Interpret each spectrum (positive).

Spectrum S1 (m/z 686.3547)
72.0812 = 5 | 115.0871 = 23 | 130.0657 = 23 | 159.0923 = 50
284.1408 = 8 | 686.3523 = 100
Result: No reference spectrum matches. No formula scored well. Low-mass fragments fit 115.0871 C5H11N2O+, 72.0812 C4H10N+. Retention 10.8 min.

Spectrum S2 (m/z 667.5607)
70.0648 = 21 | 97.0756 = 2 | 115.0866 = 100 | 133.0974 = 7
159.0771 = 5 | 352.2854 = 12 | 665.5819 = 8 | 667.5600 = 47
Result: Ion formula probably C39H75N2O6+. Class: Carboxylic acids and derivatives. Confidence 0.67. Retention 20.9 min.
Peak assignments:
70.0648: C4H8N+
115.0866: C5H11N2O+
133.0974: C5H13N2O2+
159.0771: C6H11N2O3+
352.2854: C21H38NO3+
667.5600: precursor

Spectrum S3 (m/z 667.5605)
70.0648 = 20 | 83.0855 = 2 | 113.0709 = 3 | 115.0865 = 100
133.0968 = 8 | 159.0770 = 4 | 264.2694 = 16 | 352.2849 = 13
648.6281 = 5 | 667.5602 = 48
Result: Ion formula probably C39H75N2O6+. Class: Carboxylic acids and derivatives. Confidence 0.67. Retention 20.1 min.
Peak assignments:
70.0648: C4H8N+
115.0865: C5H11N2O+
133.0968: C5H13N2O2+
159.0770: C6H11N2O3+
264.2694: C18H34N+
352.2849: C21H38NO3+
667.5602: precursor

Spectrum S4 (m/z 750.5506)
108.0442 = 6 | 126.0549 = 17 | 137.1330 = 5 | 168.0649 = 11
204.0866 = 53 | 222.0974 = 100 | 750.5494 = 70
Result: The ion is C43H76NO9+. Class: Prenol lipids. A better scan would help confirm this. Confidence 0.97. Retention 16.2 min.
Peak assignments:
108.0442: C6H6NO+
126.0549: C6H8NO2+
137.1330: C10H17+
168.0649: C8H10NO3+
204.0866: C8H14NO5+
222.0974: C8H16NO6+
750.5494: precursor

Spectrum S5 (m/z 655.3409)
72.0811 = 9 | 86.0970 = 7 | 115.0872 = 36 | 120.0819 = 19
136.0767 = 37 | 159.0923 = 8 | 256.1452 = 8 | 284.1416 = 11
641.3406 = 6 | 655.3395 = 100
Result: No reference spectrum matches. Candidate ion formulas, none certain: C28H47N8O10+ (100% of fragment height). Low-mass fragments fit 115.0872 C5H11N2O+, 86.0970 C5H12N+, 72.0811 C4H10N+. Often a marker: 86.0970 (leucine or isoleucine immonium); isomers are possible. Retention 10.8 min.

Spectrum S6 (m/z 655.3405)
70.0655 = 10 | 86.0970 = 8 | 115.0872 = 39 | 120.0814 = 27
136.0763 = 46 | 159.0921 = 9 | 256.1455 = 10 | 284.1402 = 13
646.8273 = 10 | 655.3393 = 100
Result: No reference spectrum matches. Candidate ion formulas, none certain: C28H47N8O10+ (91% of fragment height). Low-mass fragments fit 115.0872 C5H11N2O+, 86.0970 C5H12N+, 70.0655 C4H8N+. Often a marker: 86.0970 (leucine or isoleucine immonium), 70.0655 (proline immonium); isomers are possible. Retention 10.8 min.

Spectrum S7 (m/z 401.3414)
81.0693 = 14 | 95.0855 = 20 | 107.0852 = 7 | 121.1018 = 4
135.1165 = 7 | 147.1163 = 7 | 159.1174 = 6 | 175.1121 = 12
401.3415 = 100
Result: [M+H]+ of C27H44O2; best candidate, uncertain: 7-Oxocholesterol, CC(C)CCCC(C)C1CCC2C3C(=O)C=C4CC(O)CCC4(C)C3CCC12C. Class: Steroids and steroid derivatives. Confidence 0.60. Retention 17.0 min.
Possible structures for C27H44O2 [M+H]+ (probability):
0.60 7-Oxocholesterol, CC(C)CCCC(C)C1CCC2C3C(=O)C=C4CC(O)CCC4(C)C3CCC12C
0.40 something else
Peak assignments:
81.0693: C6H9+
95.0855: C7H11+
107.0852: C8H11+
121.1018: C9H13+
135.1165: C10H15+
147.1163: C11H15+
159.1174: C12H15+
175.1121: C12H15O+
401.3415: precursor

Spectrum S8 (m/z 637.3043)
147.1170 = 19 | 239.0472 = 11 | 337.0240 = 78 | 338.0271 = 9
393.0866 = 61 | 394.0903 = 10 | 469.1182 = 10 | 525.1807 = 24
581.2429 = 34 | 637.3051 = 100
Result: Ion formula probably C33H51O8P2+. Class: Organic phosphoric acids and derivatives. Confidence 0.63. Retention 15.8 min.
Peak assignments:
147.1170: C11H15+
393.0866: C15H23O8P2+
469.1182: C21H27O8P2+ (C12H24 lost)
525.1807: C25H35O8P2+ (C8H16 lost)
581.2429: C29H43O8P2+ (C4H8 lost)
637.3051: precursor

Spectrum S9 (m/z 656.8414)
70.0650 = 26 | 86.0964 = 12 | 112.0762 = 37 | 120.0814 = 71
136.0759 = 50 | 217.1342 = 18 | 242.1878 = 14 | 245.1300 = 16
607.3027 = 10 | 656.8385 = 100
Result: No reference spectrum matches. No formula scored well. Low-mass fragments fit 86.0964 C5H12N+, 70.0650 C4H8N+. Often a marker: 86.0964 (leucine or isoleucine immonium), 70.0650 (proline immonium); isomers are possible. Retention 11.9 min.

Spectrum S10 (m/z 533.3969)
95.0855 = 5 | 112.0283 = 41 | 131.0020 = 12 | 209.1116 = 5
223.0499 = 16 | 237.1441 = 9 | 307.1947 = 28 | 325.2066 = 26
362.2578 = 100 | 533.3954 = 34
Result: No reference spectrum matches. Candidate ion formulas, none certain: C28H57N2O5S+ (100% of fragment height). Retention 14.2 min.

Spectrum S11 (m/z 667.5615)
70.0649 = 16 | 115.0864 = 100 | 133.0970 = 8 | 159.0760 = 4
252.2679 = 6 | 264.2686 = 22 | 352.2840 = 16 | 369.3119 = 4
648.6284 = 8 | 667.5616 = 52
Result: Ion formula probably C39H75N2O6+. Class: Carboxylic acids and derivatives. Confidence 0.67. Retention 19.9 min.
Peak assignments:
70.0649: C4H8N+
115.0864: C5H11N2O+
133.0970: C5H13N2O2+
252.2679: C17H34N+
264.2686: C18H34N+
352.2840: C21H38NO3+
369.3119: C21H41N2O3+
667.5616: precursor

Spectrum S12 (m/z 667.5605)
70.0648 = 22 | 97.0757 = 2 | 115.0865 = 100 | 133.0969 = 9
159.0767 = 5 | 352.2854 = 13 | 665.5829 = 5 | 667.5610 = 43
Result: Ion formula probably C39H75N2O6+. Class: Carboxylic acids and derivatives. Confidence 0.67. Retention 20.6 min.
Peak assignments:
70.0648: C4H8N+
115.0865: C5H11N2O+
133.0969: C5H13N2O2+
159.0767: C6H11N2O3+
352.2854: C21H38NO3+
667.5610: precursor

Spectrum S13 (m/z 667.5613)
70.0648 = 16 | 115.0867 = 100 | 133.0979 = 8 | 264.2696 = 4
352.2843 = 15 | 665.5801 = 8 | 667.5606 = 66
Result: Ion formula probably C39H75N2O6+. Class: Carboxylic acids and derivatives. Confidence 0.67. Retention 20.6 min.
Peak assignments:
70.0648: C4H8N+
115.0867: C5H11N2O+
133.0979: C5H13N2O2+
264.2696: C18H34N+
352.2843: C21H38NO3+
667.5606: precursor

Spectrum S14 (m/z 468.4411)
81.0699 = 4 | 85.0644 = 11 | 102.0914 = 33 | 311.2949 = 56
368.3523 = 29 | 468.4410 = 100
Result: Likely CCCCCCCCCCCCCCCCCC(=O)OCCN1C(C)(C)CC(O)CC1(C)C or a close isomer (C29H57NO3, [M+H]+). Confidence 0.71. Retention 15.0 min.
Possible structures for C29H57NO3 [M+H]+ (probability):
0.71 CCCCCCCCCCCCCCCCCC(=O)OCCN1C(C)(C)CC(O)CC1(C)C
0.29 something else
Peak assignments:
81.0699: C6H9+
85.0644: C5H9O+
102.0914: C5H12NO+
311.2949: C20H39O2+ (C9H19NO lost)
368.3523: C23H46NO2+ (C6H12O lost)
468.4410: precursor

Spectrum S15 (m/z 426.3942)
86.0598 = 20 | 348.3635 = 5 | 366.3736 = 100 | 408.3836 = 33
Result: Likely formula C26H51NO3 ([M+H]+, ion C26H52NO3+). Confidence 0.84. Retention 18.6 min.
Possible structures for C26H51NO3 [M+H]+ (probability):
0.12 CCCCCCCCCCCCCCCCCCCCCC(=O)C(CO)NC(C)=O (in silico)
0.88 something else
Peak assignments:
86.0598: C4H8NO+
348.3635: C24H46N+ (C2H6O3 lost)
366.3736: C24H48NO+ (C2H4O2 lost)
408.3836: C26H50NO2+ (H2O lost)

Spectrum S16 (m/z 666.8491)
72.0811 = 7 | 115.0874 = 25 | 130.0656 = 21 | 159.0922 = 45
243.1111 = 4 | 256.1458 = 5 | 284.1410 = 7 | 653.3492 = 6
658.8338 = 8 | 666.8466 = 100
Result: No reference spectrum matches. No formula scored well. Low-mass fragments fit 115.0874 C5H11N2O+, 72.0811 C4H10N+. Retention 11.2 min.

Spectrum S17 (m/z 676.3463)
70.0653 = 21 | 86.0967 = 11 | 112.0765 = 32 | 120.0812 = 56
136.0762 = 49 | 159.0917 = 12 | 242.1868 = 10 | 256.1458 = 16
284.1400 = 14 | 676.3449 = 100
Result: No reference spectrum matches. No formula scored well. Low-mass fragments fit 86.0967 C5H12N+, 70.0653 C4H8N+. Often a marker: 86.0967 (leucine or isoleucine immonium), 70.0653 (proline immonium); isomers are possible. Retention 11.2 min.

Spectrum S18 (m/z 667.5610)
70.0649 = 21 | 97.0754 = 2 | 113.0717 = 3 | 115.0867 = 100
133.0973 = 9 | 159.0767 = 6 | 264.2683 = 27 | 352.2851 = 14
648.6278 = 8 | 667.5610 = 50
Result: Ion formula probably C39H75N2O6+. Class: Carboxylic acids and derivatives. Confidence 0.67. Retention 19.8 min.
Peak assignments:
70.0649: C4H8N+
115.0867: C5H11N2O+
133.0973: C5H13N2O2+
159.0767: C6H11N2O3+
264.2683: C18H34N+
352.2851: C21H38NO3+
667.5610: precursor

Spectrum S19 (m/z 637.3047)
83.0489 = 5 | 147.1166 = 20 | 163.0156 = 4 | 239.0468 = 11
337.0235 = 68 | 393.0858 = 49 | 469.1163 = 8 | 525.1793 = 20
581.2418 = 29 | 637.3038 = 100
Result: Ion formula probably C33H51O8P2+. Confidence 0.77. Retention 15.8 min.
Peak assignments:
83.0489: C5H7O+
147.1166: C11H15+
163.0156: C5H8O4P+
393.0858: C15H23O8P2+
469.1163: C21H27O8P2+ (C12H24 lost)
525.1793: C25H35O8P2+ (C8H16 lost)
581.2418: C29H43O8P2+ (C4H8 lost)
637.3038: precursor

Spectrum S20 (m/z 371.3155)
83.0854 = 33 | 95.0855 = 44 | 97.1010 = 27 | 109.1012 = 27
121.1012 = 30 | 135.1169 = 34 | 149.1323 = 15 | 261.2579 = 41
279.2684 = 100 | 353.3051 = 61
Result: Tentatively the lipid MG 19:1 (C22H42O4, [M+H]+). Confidence 0.62. Retention 15.8 min.
Peak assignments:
83.0854: C6H11+
95.0855: C7H11+
97.1010: C7H13+
109.1012: C8H13+
121.1012: C9H13+
135.1169: C10H15+
149.1323: C11H17+
261.2579: C19H33+ (C3H10O4 lost)
279.2684: C19H35O+ (C3H8O3 lost)
353.3051: C22H41O3+ (H2O lost)

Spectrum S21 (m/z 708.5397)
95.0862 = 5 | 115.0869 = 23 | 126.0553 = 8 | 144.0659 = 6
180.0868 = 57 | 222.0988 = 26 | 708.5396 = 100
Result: Likely Bacteriohopanetetrol carbapseudopentose ether, CC(CCC(O)C(O)C(O)COC1C(N)C(O)C(O)C1(O)CO)C1CCC2(C)C1CCC1(C)C2CCC2C3(C)CCCC(C)(C)C3CCC21C or a close isomer (C41H73NO8, [M+H]+). Class: Prenol lipids. Confidence 0.81. Retention 15.3 min.
Possible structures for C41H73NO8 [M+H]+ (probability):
0.14 Bacteriohopanetetrol carbapseudopentose ether, CC(CCC(O)C(O)C(O)COC1C(N)C(O)C(O)C1(O)CO)C1CCC2(C)C1CCC1(C)C2CCC2C3(C)CCCC(C)(C)C3CCC21C
0.86 something else
Peak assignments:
95.0862: C7H11+
126.0553: C6H8NO2+
144.0659: C6H10NO3+
180.0868: C6H14NO5+
222.0988: C8H16NO6+
708.5396: precursor

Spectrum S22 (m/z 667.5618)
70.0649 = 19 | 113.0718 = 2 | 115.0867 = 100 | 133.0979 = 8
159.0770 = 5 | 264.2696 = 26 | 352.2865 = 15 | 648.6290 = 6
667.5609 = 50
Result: Ion formula probably C39H75N2O6+. Class: Carboxylic acids and derivatives. Confidence 0.67. Retention 19.9 min.
Peak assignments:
70.0649: C4H8N+
115.0867: C5H11N2O+
133.0979: C5H13N2O2+
159.0770: C6H11N2O3+
264.2696: C18H34N+
352.2865: C21H38NO3+
667.5609: precursor

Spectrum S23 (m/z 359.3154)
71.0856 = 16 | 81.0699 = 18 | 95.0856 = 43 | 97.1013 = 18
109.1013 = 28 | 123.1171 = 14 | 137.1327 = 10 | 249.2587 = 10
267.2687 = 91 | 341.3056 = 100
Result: Probably MG 18:0, C21H42O4, as [M+H]+. Confidence 0.73. Retention 16.3 min.
Peak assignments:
71.0856: C5H11+
81.0699: C6H9+
95.0856: C7H11+
97.1013: C7H13+
109.1013: C8H13+
123.1171: C9H15+
137.1327: C10H17+
249.2587: C18H33+ (C3H10O4 lost)
267.2687: C18H35O+ (C3H8O3 lost)
341.3056: C21H41O3+ (H2O lost)

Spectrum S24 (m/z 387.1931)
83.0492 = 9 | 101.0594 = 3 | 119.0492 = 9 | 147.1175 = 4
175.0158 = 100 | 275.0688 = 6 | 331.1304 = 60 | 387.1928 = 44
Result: Ion formula probably C21H27N2O5+. A better scan would help confirm this. Confidence 0.74. Retention 10.0 min.
Peak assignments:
83.0492: C5H7O+
119.0492: C8H7O+
275.0688: C13H11N2O5+ (C8H16 lost)
331.1304: C17H19N2O5+ (C4H8 lost)
387.1928: precursor

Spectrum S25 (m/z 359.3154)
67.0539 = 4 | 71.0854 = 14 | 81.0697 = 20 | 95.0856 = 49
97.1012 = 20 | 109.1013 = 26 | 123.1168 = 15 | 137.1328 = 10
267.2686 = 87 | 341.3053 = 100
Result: Probably MG 18:0, C21H42O4, as [M+H]+. Confidence 0.73. Retention 16.3 min.
Peak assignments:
71.0854: C5H11+
81.0697: C6H9+
95.0856: C7H11+
97.1012: C7H13+
109.1013: C8H13+
123.1168: C9H15+
137.1328: C10H17+
267.2686: C18H35O+ (C3H8O3 lost)
341.3053: C21H41O3+ (H2O lost)

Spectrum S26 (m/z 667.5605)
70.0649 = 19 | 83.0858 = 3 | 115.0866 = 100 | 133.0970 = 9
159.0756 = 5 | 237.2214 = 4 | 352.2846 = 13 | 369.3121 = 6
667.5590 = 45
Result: Ion formula probably C39H75N2O6+. Class: Carboxylic acids and derivatives. Confidence 0.67. Retention 20.6 min.
Peak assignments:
70.0649: C4H8N+
115.0866: C5H11N2O+
133.0970: C5H13N2O2+
159.0756: C6H11N2O3+
352.2846: C21H38NO3+
369.3121: C21H41N2O3+
667.5590: precursor

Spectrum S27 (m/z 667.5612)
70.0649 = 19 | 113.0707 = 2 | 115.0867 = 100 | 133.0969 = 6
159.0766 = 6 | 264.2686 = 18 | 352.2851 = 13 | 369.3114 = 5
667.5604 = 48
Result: Ion formula probably C39H75N2O6+. Class: Carboxylic acids and derivatives. Confidence 0.67. Retention 20.1 min.
Peak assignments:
70.0649: C4H8N+
115.0867: C5H11N2O+
133.0969: C5H13N2O2+
159.0766: C6H11N2O3+
264.2686: C18H34N+
352.2851: C21H38NO3+
369.3114: C21H41N2O3+
667.5604: precursor

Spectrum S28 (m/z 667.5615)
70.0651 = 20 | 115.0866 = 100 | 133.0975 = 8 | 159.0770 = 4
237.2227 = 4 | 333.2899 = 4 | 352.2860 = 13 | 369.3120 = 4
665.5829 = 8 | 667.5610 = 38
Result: Likely formula C39H74N2O6 ([M+H]+, ion C39H75N2O6+). Class: Carboxylic acids and derivatives. Confidence 0.85. Retention 20.9 min.
Possible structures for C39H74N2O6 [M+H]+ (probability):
0.11 CCCCCCC=CCCCCCCCC(O)CC(=O)OC(CCCCCCCCCCCCC)CC(=O)NC(CCCN)C(=O)O (in silico)
0.89 something else
Peak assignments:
70.0651: C4H8N+
115.0866: C5H11N2O+
133.0975: C5H13N2O2+
333.2899: C21H37N2O+
352.2860: C21H38NO3+
369.3120: C21H41N2O3+
667.5610: precursor

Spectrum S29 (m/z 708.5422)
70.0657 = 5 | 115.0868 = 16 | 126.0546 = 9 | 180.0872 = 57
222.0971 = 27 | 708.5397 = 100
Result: Likely Bacteriohopanetetrol carbapseudopentose ether, CC(CCC(O)C(O)C(O)COC1C(N)C(O)C(O)C1(O)CO)C1CCC2(C)C1CCC1(C)C2CCC2C3(C)CCCC(C)(C)C3CCC21C or a close isomer (C41H73NO8, [M+H]+). Class: Prenol lipids. Confidence 0.82. Retention 15.0 min.
Possible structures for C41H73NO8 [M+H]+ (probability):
0.14 Bacteriohopanetetrol carbapseudopentose ether, CC(CCC(O)C(O)C(O)COC1C(N)C(O)C(O)C1(O)CO)C1CCC2(C)C1CCC1(C)C2CCC2C3(C)CCCC(C)(C)C3CCC21C
0.86 something else
Peak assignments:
70.0657: C4H8N+
126.0546: C6H8NO2+
180.0872: C6H14NO5+
222.0971: C8H16NO6+
708.5397: precursor

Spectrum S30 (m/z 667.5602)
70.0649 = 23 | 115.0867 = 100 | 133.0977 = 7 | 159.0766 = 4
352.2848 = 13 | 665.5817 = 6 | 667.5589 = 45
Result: Ion formula probably C39H75N2O6+. Class: Carboxylic acids and derivatives. Confidence 0.67. Retention 21.1 min.
Peak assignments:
70.0649: C4H8N+
115.0867: C5H11N2O+
133.0977: C5H13N2O2+
159.0766: C6H11N2O3+
352.2848: C21H38NO3+
667.5589: precursor

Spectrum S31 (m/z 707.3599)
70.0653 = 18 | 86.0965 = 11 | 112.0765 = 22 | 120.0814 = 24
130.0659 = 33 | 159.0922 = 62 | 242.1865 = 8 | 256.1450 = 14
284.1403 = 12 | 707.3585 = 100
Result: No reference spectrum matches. No formula scored well. Low-mass fragments fit 86.0965 C5H12N+, 70.0653 C4H8N+. Often a marker: 86.0965 (leucine or isoleucine immonium), 70.0653 (proline immonium); isomers are possible. Retention 11.1 min.

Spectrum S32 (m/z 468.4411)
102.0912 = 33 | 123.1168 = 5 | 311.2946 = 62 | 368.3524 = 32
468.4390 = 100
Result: Likely CCCCCCCCCCCCCCCCCC(=O)OCCN1C(C)(C)CC(O)CC1(C)C or a close isomer (C29H57NO3, [M+H]+). Confidence 0.71. Retention 15.0 min.
Possible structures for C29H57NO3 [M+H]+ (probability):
0.71 CCCCCCCCCCCCCCCCCC(=O)OCCN1C(C)(C)CC(O)CC1(C)C
0.29 something else
Peak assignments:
102.0912: C5H12NO+
123.1168: C9H15+
311.2946: C20H39O2+ (C9H19NO lost)
368.3524: C23H46NO2+ (C6H12O lost)
468.4390: precursor

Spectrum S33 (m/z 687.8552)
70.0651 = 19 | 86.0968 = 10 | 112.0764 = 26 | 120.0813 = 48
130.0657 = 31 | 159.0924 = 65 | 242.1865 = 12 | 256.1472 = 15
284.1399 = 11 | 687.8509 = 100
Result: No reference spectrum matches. No formula scored well. Low-mass fragments fit 130.0657 C9H8N+, 120.0813 C8H10N+, 86.0968 C5H12N+, 70.0651 C4H8N+. Often a marker: 130.0657 (indole methylene), 120.0813 (phenylalanine immonium), 86.0968 (leucine or isoleucine immonium); isomers are possible. Retention 11.6 min.

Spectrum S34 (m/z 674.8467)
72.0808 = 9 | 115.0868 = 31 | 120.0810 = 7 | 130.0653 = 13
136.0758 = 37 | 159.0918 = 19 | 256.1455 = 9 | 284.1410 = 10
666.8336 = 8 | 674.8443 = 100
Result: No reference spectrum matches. No formula scored well. Low-mass fragments fit 115.0868 C5H11N2O+, 72.0808 C4H10N+. Retention 10.3 min.

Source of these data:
Sample origin: Burkholderia cenocepacia
MS platform: impact II
Run details: medium: SCFM2; strain: K56-2; extract: ethyl acetate liquid-liquid; dose: 30 uM; time: 24 h
Data set: Burkholderia trimethoprim SCFM2vsLB
Tags: Burkholderia cenocepacia, artificial CF sputum media, trimethoprim
MassIVE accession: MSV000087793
